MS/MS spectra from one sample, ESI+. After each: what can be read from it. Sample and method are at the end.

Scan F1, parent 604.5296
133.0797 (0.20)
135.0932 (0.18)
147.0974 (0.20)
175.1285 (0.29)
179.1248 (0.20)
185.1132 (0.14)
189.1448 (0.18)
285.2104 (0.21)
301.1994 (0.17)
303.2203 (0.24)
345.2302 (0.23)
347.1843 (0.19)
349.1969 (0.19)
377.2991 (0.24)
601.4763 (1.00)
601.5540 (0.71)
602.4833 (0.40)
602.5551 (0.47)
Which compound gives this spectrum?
Unknown. RT 10.6 min.

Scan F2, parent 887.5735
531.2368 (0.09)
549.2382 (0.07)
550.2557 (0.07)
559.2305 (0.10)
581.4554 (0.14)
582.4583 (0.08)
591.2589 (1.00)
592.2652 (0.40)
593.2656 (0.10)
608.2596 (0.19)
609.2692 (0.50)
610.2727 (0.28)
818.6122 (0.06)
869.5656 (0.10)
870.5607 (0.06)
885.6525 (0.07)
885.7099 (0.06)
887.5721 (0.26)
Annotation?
Ion formula probably C55H75N4O6+. The call may need more than this one scan. Estimated probability 0.57. RT 10.7 min.
Peak formulas, by exact mass: 887.5721 C55H75N4O6+ (precursor) | 609.2692 C35H37N4O6+ | 591.2589 C35H35N4O5+ | 581.4554 C38H61O4+ | 549.2382 C34H33N2O5+
Possible structures for C55H74N4O6 [M+H]+ (probability): Bacteriochlorophyll B, CC=C1c2cc3[nH]c4c(c3C)C(=O)C(C(=O)OC)c4c3nc(cc4[nH]c(cc(n2)C1C)c(C(C)=O)c4C)C(C)C3CCC(=O)OCC=C(C)CCCC(C)CCCC(C)CCCC(C)C (10%) | C=Cc1c2[nH]c(c1C)C=C1NC(=C3c4[nH]c(c(C)c4C(=O)C3C(=O)OC)C=c3[nH]c(c(C=O)c3CC)=C2)C(CCC(=O)OCC=C(C)CCCC(C)CCCC(C)CCCC(C)C)C1C (3%) | other (87%)

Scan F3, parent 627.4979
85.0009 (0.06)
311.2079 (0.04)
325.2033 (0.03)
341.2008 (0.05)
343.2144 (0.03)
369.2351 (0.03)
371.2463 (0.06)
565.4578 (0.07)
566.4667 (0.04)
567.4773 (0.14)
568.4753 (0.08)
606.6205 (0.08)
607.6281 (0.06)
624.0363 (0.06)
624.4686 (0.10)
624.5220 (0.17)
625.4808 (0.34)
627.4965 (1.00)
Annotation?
Mass differences fit C2H4O2 to 567.4773. RT 10.8 min.

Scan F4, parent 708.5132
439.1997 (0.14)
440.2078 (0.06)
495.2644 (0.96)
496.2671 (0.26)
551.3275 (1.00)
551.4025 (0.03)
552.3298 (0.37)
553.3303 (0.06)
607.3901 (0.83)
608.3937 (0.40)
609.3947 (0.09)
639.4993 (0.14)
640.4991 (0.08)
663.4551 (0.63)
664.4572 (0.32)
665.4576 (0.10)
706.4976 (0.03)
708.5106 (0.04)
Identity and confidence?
Mass differences fit C2H7N to 663.4551. Formula candidates: C44H71NO4P+ (62% of fragment height). RT 11.1 min.

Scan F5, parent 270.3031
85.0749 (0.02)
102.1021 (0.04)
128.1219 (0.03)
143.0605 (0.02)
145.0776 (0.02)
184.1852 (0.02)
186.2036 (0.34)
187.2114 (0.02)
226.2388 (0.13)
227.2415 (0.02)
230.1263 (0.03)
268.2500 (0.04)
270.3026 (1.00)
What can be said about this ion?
No confident match or formula. RT 11.2 min.

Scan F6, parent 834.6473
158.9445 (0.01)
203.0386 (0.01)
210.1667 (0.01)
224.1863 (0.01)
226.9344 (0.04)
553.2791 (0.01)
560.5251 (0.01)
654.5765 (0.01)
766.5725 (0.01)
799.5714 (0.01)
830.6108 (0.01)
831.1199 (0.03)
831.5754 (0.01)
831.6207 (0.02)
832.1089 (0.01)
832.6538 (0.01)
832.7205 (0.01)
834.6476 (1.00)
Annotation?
Ion formula probably C47H89NNaO9+. This ion alone may not settle the call. RT 11.2 min.

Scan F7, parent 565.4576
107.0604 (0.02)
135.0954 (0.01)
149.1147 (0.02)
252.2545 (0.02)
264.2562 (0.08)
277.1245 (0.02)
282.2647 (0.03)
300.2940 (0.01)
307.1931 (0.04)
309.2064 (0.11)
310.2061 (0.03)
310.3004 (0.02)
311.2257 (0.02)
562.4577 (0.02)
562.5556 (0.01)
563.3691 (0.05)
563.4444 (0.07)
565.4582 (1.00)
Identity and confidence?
By mass alone: 107.0604 C6H7N2+. RT 11.3 min.

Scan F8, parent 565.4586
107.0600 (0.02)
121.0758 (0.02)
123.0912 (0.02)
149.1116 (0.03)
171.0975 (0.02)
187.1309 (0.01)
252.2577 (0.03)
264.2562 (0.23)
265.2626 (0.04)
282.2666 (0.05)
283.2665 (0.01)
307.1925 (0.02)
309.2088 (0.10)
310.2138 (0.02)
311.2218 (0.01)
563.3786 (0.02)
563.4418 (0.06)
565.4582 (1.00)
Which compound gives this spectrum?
By mass alone: 123.0912 C7H11N2+, 121.0758 C7H9N2+, 107.0600 C6H7N2+. Formula candidates: C33H61N2O5+ (60% of fragment height). RT 11.3 min.

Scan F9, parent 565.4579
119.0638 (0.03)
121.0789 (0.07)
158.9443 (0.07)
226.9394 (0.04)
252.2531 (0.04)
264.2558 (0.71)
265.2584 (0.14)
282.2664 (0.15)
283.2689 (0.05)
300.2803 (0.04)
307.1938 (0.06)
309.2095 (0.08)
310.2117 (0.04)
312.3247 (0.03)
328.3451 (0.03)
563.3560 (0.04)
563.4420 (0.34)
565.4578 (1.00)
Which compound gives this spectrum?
Formula candidates: C33H61N2O5+ (52% of fragment height). RT 11.3 min.

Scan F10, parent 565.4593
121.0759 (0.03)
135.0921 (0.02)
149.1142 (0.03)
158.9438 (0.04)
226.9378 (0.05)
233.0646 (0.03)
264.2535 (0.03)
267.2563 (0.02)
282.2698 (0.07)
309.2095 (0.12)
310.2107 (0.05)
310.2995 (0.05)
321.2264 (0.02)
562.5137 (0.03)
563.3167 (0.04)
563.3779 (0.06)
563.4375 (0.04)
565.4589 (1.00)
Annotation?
By mass alone: 135.0921 C8H11N2+, 121.0759 C7H9N2+. RT 11.4 min.

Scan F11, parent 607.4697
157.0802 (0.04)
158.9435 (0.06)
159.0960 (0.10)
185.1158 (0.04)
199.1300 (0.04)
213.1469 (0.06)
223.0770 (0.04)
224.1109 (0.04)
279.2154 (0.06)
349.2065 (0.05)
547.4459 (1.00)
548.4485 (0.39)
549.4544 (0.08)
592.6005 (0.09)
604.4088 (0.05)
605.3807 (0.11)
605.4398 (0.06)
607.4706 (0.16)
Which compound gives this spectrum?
Ion formula probably C38H64NaO4+. RT 11.5 min.

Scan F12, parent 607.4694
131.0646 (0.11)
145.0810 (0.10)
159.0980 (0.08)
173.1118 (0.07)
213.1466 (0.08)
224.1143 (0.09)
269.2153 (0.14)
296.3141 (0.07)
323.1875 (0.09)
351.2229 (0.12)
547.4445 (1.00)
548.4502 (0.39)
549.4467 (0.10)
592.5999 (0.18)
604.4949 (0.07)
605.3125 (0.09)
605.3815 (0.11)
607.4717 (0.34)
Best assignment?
Ion formula probably C38H64NaO4+. This scan alone may not settle the call. RT 11.5 min.

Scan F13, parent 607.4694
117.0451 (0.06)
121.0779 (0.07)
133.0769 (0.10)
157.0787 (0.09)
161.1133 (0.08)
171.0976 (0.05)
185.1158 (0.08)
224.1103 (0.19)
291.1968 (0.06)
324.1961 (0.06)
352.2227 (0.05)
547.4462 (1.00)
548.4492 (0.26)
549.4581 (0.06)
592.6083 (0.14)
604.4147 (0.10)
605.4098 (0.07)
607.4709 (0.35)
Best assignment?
Ion formula probably C38H64NaO4+. This scan alone may not settle the call. RT 11.5 min.

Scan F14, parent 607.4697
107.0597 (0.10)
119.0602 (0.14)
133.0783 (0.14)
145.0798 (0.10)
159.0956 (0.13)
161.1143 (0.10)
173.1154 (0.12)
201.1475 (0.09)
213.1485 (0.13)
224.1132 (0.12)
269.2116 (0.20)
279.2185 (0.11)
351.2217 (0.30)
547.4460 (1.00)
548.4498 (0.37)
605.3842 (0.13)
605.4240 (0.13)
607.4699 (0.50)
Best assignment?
Ion formula probably C38H64NaO4+. This scan alone may not settle the call. RT 11.6 min.

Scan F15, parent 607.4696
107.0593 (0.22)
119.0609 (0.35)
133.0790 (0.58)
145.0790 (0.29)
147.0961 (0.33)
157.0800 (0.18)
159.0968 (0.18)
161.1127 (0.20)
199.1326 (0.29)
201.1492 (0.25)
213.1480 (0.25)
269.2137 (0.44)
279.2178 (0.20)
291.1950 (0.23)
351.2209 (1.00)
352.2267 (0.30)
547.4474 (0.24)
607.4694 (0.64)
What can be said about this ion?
Ion formula probably C38H64NaO4+. This scan alone may not settle the call. Some main peaks are unassigned, so the spectrum may be mixed. RT 11.6 min.

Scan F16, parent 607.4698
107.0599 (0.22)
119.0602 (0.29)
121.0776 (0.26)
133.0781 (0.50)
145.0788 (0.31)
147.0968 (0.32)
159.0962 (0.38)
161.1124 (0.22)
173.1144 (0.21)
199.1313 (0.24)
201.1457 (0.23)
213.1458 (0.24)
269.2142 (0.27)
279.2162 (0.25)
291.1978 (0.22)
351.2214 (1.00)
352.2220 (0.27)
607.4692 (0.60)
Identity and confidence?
Ion formula probably C38H64NaO4+. This scan alone may not settle the call. Some main peaks are unassigned, so the spectrum may be mixed. RT 11.7 min.

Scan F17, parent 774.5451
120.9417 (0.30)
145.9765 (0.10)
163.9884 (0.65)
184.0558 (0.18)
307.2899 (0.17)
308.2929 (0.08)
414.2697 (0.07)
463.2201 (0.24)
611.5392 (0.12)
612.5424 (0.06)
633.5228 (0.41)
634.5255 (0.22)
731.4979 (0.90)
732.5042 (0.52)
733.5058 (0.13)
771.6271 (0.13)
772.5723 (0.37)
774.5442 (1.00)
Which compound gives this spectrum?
Ion formula probably C43H78NNaO7P+. This ion alone may not settle the call. RT 12.1 min.

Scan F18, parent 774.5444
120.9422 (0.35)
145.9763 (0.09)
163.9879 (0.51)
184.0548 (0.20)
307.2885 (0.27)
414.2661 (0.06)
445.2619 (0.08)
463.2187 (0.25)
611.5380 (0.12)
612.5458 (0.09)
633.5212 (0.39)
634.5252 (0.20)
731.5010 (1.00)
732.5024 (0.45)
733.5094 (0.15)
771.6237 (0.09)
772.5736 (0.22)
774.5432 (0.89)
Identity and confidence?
Ion formula probably C43H78NNaO7P+. This ion alone may not settle the call. RT 12.1 min.

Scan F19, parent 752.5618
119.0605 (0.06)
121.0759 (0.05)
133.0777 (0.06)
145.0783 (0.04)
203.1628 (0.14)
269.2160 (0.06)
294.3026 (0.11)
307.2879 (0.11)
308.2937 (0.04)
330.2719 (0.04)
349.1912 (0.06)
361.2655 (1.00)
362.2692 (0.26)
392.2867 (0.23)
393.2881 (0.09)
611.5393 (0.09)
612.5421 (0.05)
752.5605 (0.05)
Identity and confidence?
Tentatively the lipid PE O-38:5 (C43H78NO7P, [M+H]+). This scan alone may not settle the call. Estimated probability 0.69. RT 12.1 min.
Peak formulas, by exact mass: 752.5605 C43H79NO7P+ (precursor) | 611.5393 C41H71O3+ (C2H8NO4P lost)

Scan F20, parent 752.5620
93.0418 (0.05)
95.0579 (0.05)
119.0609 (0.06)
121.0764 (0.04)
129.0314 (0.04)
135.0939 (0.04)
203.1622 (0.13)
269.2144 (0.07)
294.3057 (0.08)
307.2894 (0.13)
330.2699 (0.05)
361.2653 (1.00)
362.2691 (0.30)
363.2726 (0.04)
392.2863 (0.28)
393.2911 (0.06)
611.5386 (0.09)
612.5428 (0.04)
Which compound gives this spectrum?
Ion formula probably C43H79NO7P+. This scan alone may not settle the call. Estimated probability 0.72. RT 12.2 min.
Peak formulas, by exact mass: 611.5386 C41H71O3+ (C2H8NO4P lost)

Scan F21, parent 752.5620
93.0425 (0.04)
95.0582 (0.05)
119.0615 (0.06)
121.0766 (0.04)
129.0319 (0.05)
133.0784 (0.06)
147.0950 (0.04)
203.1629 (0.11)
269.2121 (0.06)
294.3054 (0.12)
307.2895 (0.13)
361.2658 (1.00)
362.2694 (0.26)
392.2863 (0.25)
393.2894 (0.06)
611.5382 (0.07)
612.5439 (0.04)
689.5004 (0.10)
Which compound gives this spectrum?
Ion formula probably C43H79NO7P+. This scan alone may not settle the call. Estimated probability 0.71. RT 12.2 min.
Peak formulas, by exact mass: 611.5382 C41H71O3+ (C2H8NO4P lost) | 269.2121 C16H29O3+ | 129.0319 C2H10O4P+

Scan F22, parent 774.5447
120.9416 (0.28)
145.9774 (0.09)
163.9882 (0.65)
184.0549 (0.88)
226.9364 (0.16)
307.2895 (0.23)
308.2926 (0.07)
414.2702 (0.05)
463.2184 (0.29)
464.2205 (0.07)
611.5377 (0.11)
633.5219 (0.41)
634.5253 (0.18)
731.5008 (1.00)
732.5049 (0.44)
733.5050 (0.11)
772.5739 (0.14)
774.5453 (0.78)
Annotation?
Ion formula probably C43H78NNaO7P+. This ion alone may not settle the call. RT 12.2 min.

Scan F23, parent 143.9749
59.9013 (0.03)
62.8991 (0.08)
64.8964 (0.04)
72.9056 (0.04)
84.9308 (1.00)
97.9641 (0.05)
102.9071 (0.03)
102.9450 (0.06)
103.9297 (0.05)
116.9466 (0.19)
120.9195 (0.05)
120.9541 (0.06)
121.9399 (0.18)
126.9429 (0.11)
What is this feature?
Likely inorganic or metal-containing ion. Estimated probability 0.80. RT 12.3 min.

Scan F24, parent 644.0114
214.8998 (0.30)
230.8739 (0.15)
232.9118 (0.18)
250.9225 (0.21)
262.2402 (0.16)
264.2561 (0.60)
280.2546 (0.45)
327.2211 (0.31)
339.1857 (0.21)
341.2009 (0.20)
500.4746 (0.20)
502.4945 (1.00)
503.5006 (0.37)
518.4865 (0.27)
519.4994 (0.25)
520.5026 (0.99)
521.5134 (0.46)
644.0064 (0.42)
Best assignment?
Likely inorganic or metal-containing ion. This scan alone may not settle the call. Estimated probability 0.78. RT 12.4 min.

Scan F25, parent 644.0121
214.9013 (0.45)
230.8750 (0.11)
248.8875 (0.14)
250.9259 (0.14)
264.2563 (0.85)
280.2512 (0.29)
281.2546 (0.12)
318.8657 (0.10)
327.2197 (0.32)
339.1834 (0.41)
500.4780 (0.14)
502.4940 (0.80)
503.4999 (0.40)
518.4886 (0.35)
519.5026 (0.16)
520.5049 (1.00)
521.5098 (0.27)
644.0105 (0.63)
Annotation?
Likely inorganic or metal-containing ion. This scan alone may not settle the call. Estimated probability 0.74. RT 12.4 min.

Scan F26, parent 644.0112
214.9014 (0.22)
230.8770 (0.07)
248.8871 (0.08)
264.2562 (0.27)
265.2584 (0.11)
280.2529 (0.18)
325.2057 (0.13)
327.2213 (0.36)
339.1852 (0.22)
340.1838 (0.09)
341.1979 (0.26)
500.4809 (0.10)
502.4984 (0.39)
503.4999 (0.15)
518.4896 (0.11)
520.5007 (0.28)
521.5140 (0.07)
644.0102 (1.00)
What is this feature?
Likely inorganic or metal-containing ion. This scan alone may not settle the call. Estimated probability 0.78. RT 12.4 min.

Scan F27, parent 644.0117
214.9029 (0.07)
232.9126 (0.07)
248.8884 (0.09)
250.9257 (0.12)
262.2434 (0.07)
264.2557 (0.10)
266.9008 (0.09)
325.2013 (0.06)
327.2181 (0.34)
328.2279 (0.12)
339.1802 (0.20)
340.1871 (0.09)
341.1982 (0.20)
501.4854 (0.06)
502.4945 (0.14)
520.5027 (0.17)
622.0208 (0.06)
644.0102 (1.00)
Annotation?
Likely inorganic or metal-containing ion. This scan alone may not settle the call. Estimated probability 0.78. RT 12.4 min.

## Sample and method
Sample origin: Sarcophyton glaucum
MS platform: maXis
Run details: material: soft coral tissue, dried; latitude and longitude as deposited: 7.18 N, 134.36 E; genotype: clade D; method: C18 reverse phase, ESI positive, maXis; extract: dichloromethane-methanol (1:1)
Project: Sarcophyton coral samples from Palau
